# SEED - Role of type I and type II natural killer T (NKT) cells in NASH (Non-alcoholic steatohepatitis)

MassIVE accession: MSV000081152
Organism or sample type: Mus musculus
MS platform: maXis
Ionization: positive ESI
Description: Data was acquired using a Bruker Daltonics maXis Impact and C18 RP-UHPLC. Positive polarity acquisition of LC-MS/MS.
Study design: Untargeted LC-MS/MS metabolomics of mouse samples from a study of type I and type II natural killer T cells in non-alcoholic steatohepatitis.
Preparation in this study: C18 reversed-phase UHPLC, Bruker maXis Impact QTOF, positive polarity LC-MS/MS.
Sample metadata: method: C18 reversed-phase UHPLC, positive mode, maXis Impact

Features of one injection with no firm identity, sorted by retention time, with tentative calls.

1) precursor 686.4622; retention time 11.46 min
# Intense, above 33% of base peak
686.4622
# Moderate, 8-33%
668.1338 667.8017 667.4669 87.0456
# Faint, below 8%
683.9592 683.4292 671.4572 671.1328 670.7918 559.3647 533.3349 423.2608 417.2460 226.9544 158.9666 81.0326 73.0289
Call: By mass alone: 87.0456 C4H7O2+, 73.0289 C3H5O2+.

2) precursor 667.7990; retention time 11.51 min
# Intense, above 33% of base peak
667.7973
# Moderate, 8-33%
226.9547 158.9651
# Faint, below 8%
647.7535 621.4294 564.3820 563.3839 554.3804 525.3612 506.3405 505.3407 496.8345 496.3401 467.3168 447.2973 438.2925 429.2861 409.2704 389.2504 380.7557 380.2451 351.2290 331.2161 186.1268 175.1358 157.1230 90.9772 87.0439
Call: Reads as inorganic or metal-containing ion. This scan alone may not settle the call.

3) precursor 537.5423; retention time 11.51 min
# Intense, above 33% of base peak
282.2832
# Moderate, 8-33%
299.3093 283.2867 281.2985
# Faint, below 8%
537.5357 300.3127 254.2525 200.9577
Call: Ion formula C34H69N2O2+; adduct and structure open. Some main peaks are unassigned, so the spectrum may be mixed.

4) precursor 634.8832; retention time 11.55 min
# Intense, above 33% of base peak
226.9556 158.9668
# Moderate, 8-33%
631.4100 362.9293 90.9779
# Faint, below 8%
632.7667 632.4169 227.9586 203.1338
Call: Reads as inorganic or metal-containing ion.

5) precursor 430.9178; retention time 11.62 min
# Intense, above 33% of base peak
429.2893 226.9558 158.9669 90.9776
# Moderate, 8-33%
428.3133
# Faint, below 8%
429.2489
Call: Probably not a sample metabolite as such: salt cluster ion, C6H6O12Na7+.

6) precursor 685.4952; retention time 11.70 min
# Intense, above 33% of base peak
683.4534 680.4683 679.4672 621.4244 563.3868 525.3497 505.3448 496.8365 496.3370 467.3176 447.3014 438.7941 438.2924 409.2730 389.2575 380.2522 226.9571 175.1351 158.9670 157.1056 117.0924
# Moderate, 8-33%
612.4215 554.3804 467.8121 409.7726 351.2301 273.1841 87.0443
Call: By mass alone: 117.0924 C6H13O2+, 87.0443 C4H7O2+.

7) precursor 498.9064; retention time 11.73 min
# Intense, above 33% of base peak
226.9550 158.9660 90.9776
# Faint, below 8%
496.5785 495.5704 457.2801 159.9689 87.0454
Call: Probably not a sample metabolite as such: salt cluster ion, C7H3O10F6Na6+.

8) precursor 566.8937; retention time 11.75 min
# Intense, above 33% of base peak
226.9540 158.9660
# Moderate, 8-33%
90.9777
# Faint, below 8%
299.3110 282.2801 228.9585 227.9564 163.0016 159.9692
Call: Reads as inorganic or metal-containing ion.

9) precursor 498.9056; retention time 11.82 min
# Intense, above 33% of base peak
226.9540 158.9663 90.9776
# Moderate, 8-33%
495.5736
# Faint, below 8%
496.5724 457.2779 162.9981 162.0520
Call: Probably not a sample metabolite as such: salt cluster ion, C7H3O10F6Na6+.

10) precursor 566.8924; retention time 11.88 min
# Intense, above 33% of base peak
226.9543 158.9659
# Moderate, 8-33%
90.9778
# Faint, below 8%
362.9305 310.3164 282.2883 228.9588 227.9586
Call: Reads as inorganic or metal-containing ion.

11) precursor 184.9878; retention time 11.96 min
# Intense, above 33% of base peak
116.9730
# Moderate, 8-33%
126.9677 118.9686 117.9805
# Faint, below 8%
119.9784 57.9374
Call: Reads as inorganic or metal-containing ion.

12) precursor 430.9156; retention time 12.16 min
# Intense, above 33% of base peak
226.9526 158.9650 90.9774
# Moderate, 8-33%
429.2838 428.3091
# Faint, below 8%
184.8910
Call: Probably not a sample metabolite as such: salt cluster ion, C6H6O12Na7+.

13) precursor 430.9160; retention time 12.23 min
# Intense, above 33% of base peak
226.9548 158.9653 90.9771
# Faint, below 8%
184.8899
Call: Reads as inorganic or metal-containing ion.
